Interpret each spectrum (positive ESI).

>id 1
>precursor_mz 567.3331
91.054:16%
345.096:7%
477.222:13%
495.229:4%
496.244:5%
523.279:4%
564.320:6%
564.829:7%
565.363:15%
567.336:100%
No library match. No confident formula. Small ions: 91.054 C7H7+. Commonly read as 91.054 (benzyl or tropylium), though other structures fit. It comes off at 9.0 min.

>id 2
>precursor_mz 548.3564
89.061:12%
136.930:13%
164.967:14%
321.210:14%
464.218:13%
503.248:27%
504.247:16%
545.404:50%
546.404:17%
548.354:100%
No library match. No confident formula. It comes off at 9.2 min.

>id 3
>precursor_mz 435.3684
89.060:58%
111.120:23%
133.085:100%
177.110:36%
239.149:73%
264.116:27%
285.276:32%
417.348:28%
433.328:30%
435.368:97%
C24H51O6+; most likely C24H50O6 as [M+H]+. No structure assigned. Much of the strong signal is not assigned to this ion. It comes off at 9.5 min.

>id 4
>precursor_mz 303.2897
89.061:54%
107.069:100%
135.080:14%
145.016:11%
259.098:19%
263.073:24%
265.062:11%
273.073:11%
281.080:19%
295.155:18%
Best ion formula, uncertain: C18H39O3+. A better scan would help confirm this. It comes off at 9.5 min.

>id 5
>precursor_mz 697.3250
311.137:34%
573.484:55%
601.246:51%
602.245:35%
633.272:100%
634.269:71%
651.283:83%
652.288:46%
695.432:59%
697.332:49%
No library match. No confident formula. Neutral losses: C2H6O to 651.283. It comes off at 9.7 min.

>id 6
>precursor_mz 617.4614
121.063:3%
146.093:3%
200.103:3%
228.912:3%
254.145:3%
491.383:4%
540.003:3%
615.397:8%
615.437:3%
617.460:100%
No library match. No confident formula. Small ions: 146.093 C5H12N3O2+. It comes off at 10.5 min.

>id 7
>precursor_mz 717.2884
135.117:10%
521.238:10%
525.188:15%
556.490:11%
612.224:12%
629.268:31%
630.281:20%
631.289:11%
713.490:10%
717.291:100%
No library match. No confident formula. Neutral losses: C3H2O3 to 631.289. Small ions: 135.117 C10H15+. It comes off at 10.7 min.

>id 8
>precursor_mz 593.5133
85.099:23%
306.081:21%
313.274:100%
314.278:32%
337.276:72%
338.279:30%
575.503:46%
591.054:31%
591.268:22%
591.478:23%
Best ion formula, uncertain: C37H69O5+. It comes off at 11.8 min.

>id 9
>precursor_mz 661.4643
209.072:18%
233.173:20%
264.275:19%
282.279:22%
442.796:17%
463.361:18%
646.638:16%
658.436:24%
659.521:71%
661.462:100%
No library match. No confident formula. It comes off at 13.1 min.

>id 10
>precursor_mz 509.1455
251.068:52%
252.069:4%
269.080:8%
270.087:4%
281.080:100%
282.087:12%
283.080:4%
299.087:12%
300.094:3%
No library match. No confident formula. It comes off at 15.0 min.

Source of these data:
Species: Citrus sinensis
Acquired on: maXis 4G
Preparation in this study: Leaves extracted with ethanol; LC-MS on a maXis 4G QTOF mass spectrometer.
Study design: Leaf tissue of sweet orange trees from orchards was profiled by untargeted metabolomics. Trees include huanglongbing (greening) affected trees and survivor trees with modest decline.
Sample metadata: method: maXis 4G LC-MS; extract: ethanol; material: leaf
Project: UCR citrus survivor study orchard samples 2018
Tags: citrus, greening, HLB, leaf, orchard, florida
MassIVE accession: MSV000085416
